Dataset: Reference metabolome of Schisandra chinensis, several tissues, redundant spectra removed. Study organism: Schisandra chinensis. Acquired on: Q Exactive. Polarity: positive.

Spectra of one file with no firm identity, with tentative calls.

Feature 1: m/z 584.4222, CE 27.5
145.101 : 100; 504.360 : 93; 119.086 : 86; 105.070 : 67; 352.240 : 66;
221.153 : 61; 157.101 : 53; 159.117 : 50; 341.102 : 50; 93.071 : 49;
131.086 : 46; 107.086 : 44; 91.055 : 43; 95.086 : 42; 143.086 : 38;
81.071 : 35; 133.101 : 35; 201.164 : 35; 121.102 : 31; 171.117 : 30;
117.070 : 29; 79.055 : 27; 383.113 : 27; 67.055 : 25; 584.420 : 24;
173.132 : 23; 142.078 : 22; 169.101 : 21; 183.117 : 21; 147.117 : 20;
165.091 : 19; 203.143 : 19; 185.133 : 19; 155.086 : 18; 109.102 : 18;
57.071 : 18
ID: Small ions: 173.132 C13H17+, 171.117 C13H15+, 169.101 C13H13+, 165.091 C10H13O2+, 159.117 C12H15+, 157.101 C12H13+, 155.086 C12H11+, 147.117 C11H15+, 145.101 C11H13+, 143.086 C11H11+, 133.101 C10H13+, 131.086 C10H11+, 121.102 C9H13+, 119.086 C9H11+, 117.070 C9H9+, 109.102 C8H13+, 107.086 C8H11+, 105.070 C8H9+, 95.086 C7H11+, 91.055 C7H7+. Often a marker: 91.055 (benzyl or tropylium); isomers are possible.

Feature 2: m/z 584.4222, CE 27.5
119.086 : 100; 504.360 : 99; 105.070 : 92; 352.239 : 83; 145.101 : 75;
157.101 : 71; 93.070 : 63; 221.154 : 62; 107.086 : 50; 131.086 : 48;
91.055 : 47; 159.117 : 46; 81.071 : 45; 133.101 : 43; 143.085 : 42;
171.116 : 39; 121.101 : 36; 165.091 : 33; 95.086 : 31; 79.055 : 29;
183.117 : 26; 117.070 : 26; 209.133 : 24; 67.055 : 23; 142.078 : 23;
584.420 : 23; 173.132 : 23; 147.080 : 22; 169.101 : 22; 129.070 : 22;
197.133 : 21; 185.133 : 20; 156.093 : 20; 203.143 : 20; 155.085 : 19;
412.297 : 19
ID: Small ions: 173.132 C13H17+, 169.101 C13H13+, 159.117 C12H15+, 157.101 C12H13+, 147.080 C10H11O+, 145.101 C11H13+, 143.085 C11H11+, 133.101 C10H13+, 131.086 C10H11+, 129.070 C10H9+, 121.101 C9H13+, 119.086 C9H11+, 117.070 C9H9+, 107.086 C8H11+, 105.070 C8H9+, 95.086 C7H11+, 93.070 C7H9+, 91.055 C7H7+, 79.055 C6H7+. Often a marker: 91.055 (benzyl or tropylium); isomers are possible.

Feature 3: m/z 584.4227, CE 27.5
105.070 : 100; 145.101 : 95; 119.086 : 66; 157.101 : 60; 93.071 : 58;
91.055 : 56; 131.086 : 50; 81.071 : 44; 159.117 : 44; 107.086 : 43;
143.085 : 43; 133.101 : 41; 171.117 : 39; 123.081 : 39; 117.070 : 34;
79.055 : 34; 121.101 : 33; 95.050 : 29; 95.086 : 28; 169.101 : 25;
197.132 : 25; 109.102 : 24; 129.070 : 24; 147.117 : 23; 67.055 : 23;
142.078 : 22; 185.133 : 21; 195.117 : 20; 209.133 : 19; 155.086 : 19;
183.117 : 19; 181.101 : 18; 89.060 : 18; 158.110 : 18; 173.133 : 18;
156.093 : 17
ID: Small ions: 173.133 C13H17+, 169.101 C13H13+, 159.117 C12H15+, 157.101 C12H13+, 155.086 C12H11+, 147.117 C11H15+, 145.101 C11H13+, 143.085 C11H11+, 133.101 C10H13+, 131.086 C10H11+, 129.070 C10H9+, 123.081 C8H11O+, 121.101 C9H13+, 119.086 C9H11+, 117.070 C9H9+, 109.102 C8H13+, 107.086 C8H11+, 105.070 C8H9+, 95.086 C7H11+, 95.050 C6H7O+, 93.071 C7H9+, 91.055 C7H7+, 89.060 C4H9O2+. Often a marker: 91.055 (benzyl or tropylium), 89.060 (polyethylene glycol unit); isomers are possible.

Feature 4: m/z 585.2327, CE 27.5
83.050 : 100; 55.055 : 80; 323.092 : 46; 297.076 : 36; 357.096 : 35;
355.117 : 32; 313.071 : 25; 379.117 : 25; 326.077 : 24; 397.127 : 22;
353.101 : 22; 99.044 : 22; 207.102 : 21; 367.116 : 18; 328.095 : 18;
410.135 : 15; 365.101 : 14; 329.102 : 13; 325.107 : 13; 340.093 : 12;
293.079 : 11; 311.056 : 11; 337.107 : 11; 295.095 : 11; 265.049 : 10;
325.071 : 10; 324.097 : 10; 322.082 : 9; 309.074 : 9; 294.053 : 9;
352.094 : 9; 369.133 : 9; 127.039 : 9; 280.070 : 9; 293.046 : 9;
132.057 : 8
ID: Best ion formula, uncertain: C31H37O11+.
Fragment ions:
  m/z 369.133 C21H21O6+
  m/z 357.096 C19H17O7+
  m/z 337.107 C20H17O5+
  m/z 329.102 C18H17O6+
  m/z 328.095 C18H16O6+•
  m/z 325.107 C19H17O5+
  m/z 325.071 C18H13O6+
  m/z 323.092 C19H15O5+
  m/z 313.071 C17H13O6+
  m/z 311.056 C17H11O6+
  m/z 297.076 C17H13O5+
  m/z 265.049 C16H9O4+
  m/z 207.102 C12H15O3+
  m/z 127.039 C6H7O3+
  m/z 99.044 C5H7O2+
  m/z 83.050 C5H7O+
  m/z 55.055 C4H7+

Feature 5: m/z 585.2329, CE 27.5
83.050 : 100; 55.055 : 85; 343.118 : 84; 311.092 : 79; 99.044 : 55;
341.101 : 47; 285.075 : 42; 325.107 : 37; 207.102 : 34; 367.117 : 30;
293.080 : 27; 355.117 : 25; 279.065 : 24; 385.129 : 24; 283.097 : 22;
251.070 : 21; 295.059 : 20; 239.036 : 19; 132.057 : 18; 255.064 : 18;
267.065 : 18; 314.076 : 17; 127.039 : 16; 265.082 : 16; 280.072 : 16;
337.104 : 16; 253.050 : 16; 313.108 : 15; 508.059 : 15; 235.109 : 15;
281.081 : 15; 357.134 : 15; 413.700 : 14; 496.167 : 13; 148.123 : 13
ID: Best ion formula, uncertain: C31H37O11+.
Fragment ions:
  m/z 385.129 C21H21O7+
  m/z 367.117 C21H19O6+
  m/z 357.134 C20H21O6+
  m/z 355.117 C20H19O6+
  m/z 343.118 C19H19O6+
  m/z 325.107 C19H17O5+
  m/z 313.108 C18H17O5+
  m/z 311.092 C18H15O5+
  m/z 283.097 C17H15O4+
  m/z 281.081 C17H13O4+
  m/z 279.065 C17H11O4+
  m/z 267.065 C16H11O4+
  m/z 253.050 C15H9O4+
  m/z 207.102 C12H15O3+
  m/z 132.057 C9H8O+•
  m/z 127.039 C6H7O3+
  m/z 99.044 C5H7O2+
  m/z 83.050 C5H7O+
  m/z 55.055 C4H7+

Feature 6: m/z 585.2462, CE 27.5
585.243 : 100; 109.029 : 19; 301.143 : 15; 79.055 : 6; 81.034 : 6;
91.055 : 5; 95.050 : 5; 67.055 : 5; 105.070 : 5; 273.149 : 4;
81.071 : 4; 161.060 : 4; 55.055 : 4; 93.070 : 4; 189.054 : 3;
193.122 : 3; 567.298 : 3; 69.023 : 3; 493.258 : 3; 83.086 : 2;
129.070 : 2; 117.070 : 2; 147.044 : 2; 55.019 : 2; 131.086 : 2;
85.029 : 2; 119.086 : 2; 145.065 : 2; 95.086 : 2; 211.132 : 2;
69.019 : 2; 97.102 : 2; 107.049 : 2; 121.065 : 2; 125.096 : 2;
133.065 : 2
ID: Small ions: 131.086 C10H11+, 129.070 C10H9+, 125.096 C8H13O+, 121.065 C8H9O+, 119.086 C9H11+, 117.070 C9H9+, 109.029 C6H5O2+, 107.049 C7H7O+, 105.070 C8H9+, 97.102 C7H13+, 95.086 C7H11+, 95.050 C6H7O+, 93.070 C7H9+, 91.055 C7H7+, 85.029 C4H5O2+, 83.086 C6H11+, 81.071 C6H9+, 81.034 C5H5O+. Often a marker: 91.055 (benzyl or tropylium); isomers are possible.

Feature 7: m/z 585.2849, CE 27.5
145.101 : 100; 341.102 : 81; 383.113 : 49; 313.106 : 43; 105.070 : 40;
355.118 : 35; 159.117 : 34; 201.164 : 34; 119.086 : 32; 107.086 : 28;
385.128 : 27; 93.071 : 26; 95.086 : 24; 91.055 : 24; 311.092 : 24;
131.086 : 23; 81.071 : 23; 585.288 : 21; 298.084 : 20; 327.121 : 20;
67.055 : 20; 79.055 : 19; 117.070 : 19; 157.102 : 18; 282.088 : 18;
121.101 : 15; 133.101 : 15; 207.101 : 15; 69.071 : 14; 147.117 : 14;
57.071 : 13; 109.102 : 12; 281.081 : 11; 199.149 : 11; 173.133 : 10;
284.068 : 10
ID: Candidate ion formulas, none certain: C36H41O7+ (score 0.72, explains 82%). If right, neutral C36H40O7, [M+H]+. Assuming C36H41O7+: assigned ions: 385.128 C21H21O7+, 383.113 C21H19O7+, 355.118 C20H19O6+, 341.102 C19H17O6+, 311.092 C18H15O5+, 281.081 C17H13O4+, 207.101 C12H15O3+, 201.164 C15H21+, 199.149 C15H19+, 173.133 C13H17+, 159.117 C12H15+, 157.102 C12H13+, 147.117 C11H15+, 145.101 C11H13+, 133.101 C10H13+, 131.086 C10H11+, 121.101 C9H13+, 119.086 C9H11+, 117.070 C9H9+, 109.102 C8H13+, 107.086 C8H11+, 105.070 C8H9+, 95.086 C7H11+, 93.071 C7H9+, 91.055 C7H7+, 81.071 C6H9+, 79.055 C6H7+, 69.071 C5H9+, 67.055 C5H7+, 57.071 C4H9+.

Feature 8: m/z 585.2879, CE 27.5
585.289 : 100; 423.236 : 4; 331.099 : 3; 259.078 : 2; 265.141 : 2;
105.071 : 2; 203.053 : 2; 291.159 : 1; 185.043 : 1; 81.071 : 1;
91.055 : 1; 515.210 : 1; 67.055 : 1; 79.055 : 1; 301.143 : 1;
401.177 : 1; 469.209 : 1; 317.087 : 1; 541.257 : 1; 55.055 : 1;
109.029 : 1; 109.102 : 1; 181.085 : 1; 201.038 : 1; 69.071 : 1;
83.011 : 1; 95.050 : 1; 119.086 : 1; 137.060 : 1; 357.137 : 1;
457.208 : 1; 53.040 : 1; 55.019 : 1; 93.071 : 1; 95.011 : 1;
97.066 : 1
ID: Best ion formula, uncertain: C27H46NaO12+.
Fragment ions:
  m/z 585.289 C27H46NaO12+ (precursor)
  m/z 515.210 C22H36NaO12+
  m/z 457.208 C22H33O10+
  m/z 423.236 C21H36NaO7+
  m/z 317.087 C13H17O9+
  m/z 301.143 C18H21O4+
  m/z 291.159 C17H23O4+
  m/z 265.141 C13H22NaO4+
  m/z 203.053 C6H12NaO6+
  m/z 201.038 C6H10NaO6+
  m/z 185.043 C6H10NaO5+
  m/z 181.085 C8H14NaO3+
  m/z 137.060 C8H9O2+
  m/z 119.086 C9H11+
  m/z 109.102 C8H13+
  m/z 109.029 C6H5O2+
  m/z 105.071 C8H9+
  m/z 97.066 C6H9O+
  m/z 95.050 C6H7O+
  m/z 95.011 C3H4NaO2+
  m/z 93.071 C7H9+
  m/z 91.055 C7H7+
  m/z 83.011 C2H4NaO2+
  m/z 81.071 C6H9+
  m/z 79.055 C6H7+
  m/z 69.071 C5H9+
  m/z 67.055 C5H7+
  m/z 55.055 C4H7+
  m/z 55.019 C3H3O+

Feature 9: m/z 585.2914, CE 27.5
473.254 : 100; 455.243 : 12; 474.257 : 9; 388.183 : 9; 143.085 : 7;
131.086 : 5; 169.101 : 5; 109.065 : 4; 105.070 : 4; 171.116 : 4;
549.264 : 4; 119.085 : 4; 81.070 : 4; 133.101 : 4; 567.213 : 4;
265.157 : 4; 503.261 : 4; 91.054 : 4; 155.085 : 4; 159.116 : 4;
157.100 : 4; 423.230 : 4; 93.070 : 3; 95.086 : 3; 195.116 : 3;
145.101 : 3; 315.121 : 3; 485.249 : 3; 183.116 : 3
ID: Tentatively Ouabain, CC1OC(OC2CC(O)C3(CO)C4C(O)CC5(C)C(C6=CC(=O)OC6)CCC5(O)C4CCC3(O)C2)C(O)C(O)C1O or a related isomer (C29H44O12, [M+H]+). Likely class: Steroids and steroid derivatives.
Fragment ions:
  m/z 473.254 C27H37O7+
  m/z 455.243 C27H35O6+
  m/z 171.116 C13H15+
  m/z 169.101 C13H13+
  m/z 143.085 C11H11+
  m/z 131.086 C10H11+
  m/z 119.085 C9H11+
  m/z 109.065 C7H9O+
  m/z 105.070 C8H9+
  m/z 81.070 C6H9+
Structure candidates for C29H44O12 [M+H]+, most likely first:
  Ouabain, CC1OC(OC2CC(O)C3(CO)C4C(O)CC5(C)C(C6=CC(=O)OC6)CCC5(O)C4CCC3(O)C2)C(O)C(O)C1O, p=57%
  none of these, p=43%

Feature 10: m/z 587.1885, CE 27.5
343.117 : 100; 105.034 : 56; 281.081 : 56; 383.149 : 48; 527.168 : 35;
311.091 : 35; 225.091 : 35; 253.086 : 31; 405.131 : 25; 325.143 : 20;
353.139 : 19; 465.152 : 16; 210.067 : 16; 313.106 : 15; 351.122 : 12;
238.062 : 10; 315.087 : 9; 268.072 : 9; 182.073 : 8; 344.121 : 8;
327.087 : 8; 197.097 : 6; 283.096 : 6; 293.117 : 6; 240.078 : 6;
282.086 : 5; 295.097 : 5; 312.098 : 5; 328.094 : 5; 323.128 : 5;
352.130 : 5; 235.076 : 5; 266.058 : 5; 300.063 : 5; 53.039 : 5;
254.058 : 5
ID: Losses from the precursor: C2H4O2 to 527.168. Candidate ion formulas, none certain: C31H32NaO10+ (score 0.27, explains 97%).

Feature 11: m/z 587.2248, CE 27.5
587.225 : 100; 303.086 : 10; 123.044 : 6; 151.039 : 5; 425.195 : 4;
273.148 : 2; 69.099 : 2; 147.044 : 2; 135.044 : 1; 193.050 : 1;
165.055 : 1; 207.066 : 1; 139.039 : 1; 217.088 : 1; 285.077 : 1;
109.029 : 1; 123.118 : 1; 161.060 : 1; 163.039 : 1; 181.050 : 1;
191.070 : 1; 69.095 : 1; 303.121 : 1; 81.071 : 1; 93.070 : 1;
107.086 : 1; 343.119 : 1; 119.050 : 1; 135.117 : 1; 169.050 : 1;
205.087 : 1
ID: Small ions: 139.039 C7H7O3+, 123.118 C9H15+, 123.044 C7H7O2+, 109.029 C6H5O2+, 107.086 C8H11+, 93.070 C7H9+, 81.071 C6H9+.

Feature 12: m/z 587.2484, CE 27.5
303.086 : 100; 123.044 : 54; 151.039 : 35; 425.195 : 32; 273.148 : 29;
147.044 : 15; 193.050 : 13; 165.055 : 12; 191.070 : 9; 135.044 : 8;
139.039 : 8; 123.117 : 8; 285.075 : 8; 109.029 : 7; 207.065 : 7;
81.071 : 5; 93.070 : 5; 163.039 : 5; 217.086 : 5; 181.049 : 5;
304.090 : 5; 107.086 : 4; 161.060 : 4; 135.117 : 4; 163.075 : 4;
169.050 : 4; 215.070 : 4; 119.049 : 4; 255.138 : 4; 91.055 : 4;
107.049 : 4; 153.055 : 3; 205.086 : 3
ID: Ion C31H39O11+, likely [M+H]+ of C31H38O11; structure open.
Fragment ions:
  m/z 425.195 C25H29O6+
  m/z 303.086 C16H15O6+
  m/z 273.148 C17H21O3+
  m/z 217.086 C13H13O3+
  m/z 207.065 C11H11O4+
  m/z 193.050 C10H9O4+
  m/z 191.070 C11H11O3+
  m/z 181.049 C9H9O4+
  m/z 169.050 C8H9O4+
  m/z 165.055 C9H9O3+
  m/z 163.075 C10H11O2+
  m/z 163.039 C9H7O3+
  m/z 161.060 C10H9O2+
  m/z 151.039 C8H7O3+
  m/z 147.044 C9H7O2+
  m/z 139.039 C7H7O3+
  m/z 135.117 C10H15+
  m/z 135.044 C8H7O2+
  m/z 123.117 C9H15+
  m/z 123.044 C7H7O2+
  m/z 109.029 C6H5O2+
  m/z 107.086 C8H11+
  m/z 93.070 C7H9+
  m/z 81.071 C6H9+

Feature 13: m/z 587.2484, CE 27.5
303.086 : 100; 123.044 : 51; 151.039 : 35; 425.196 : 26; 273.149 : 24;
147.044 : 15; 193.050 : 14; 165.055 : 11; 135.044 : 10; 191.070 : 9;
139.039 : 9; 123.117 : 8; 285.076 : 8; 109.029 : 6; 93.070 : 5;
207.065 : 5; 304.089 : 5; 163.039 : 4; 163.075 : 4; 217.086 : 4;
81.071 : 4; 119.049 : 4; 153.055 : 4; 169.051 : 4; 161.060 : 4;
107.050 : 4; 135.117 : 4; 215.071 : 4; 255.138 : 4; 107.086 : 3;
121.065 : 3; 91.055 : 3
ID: Ion C31H39O11+, likely [M+H]+ of C31H38O11; structure open.
Fragment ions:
  m/z 425.196 C25H29O6+
  m/z 303.086 C16H15O6+
  m/z 285.076 C16H13O5+
  m/z 273.149 C17H21O3+
  m/z 217.086 C13H13O3+
  m/z 207.065 C11H11O4+
  m/z 193.050 C10H9O4+
  m/z 191.070 C11H11O3+
  m/z 169.051 C8H9O4+
  m/z 165.055 C9H9O3+
  m/z 163.075 C10H11O2+
  m/z 163.039 C9H7O3+
  m/z 153.055 C8H9O3+
  m/z 151.039 C8H7O3+
  m/z 147.044 C9H7O2+
  m/z 139.039 C7H7O3+
  m/z 135.044 C8H7O2+
  m/z 123.117 C9H15+
  m/z 123.044 C7H7O2+
  m/z 119.049 C8H7O+
  m/z 109.029 C6H5O2+
  m/z 93.070 C7H9+
  m/z 81.071 C6H9+

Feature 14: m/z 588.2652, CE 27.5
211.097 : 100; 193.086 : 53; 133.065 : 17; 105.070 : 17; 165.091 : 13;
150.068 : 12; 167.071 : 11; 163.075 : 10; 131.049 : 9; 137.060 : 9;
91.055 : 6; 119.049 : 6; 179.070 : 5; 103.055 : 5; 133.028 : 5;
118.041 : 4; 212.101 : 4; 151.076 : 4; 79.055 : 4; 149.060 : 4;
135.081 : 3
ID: Tentatively COc1cc(C(O)C(CO)Oc2c(OC)cc(CCCO)cc2OC)ccc1OC1OC(CO)C(O)C(O)C1O or a related isomer (C27H38O13, [M+NH4]+). Likely class: Lignan glycosides.
Fragment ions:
  m/z 211.097 C11H15O4+
  m/z 193.086 C11H13O3+
  m/z 179.070 C10H11O3+
  m/z 167.071 C9H11O3+
  m/z 165.091 C10H13O2+
  m/z 163.075 C10H11O2+
  m/z 150.068 C9H10O2+•
  m/z 137.060 C8H9O2+
  m/z 133.065 C9H9O+
  m/z 133.028 C8H5O2+
  m/z 131.049 C9H7O+
  m/z 119.049 C8H7O+
  m/z 105.070 C8H9+
  m/z 103.055 C8H7+
  m/z 91.055 C7H7+

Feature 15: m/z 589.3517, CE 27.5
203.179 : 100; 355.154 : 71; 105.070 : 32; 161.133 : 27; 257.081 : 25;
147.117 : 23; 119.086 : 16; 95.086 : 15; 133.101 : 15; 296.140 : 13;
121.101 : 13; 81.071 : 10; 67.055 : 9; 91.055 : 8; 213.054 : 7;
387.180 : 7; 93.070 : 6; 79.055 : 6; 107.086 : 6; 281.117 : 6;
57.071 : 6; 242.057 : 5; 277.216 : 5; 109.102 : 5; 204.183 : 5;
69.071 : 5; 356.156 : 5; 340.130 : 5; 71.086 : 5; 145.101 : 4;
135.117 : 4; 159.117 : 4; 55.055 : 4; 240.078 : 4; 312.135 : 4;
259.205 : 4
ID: Small ions: 161.133 C12H17+, 147.117 C11H15+, 133.101 C10H13+, 121.101 C9H13+, 119.086 C9H11+, 109.102 C8H13+, 107.086 C8H11+, 105.070 C8H9+, 95.086 C7H11+, 93.070 C7H9+, 91.055 C7H7+, 81.071 C6H9+, 79.055 C6H7+.
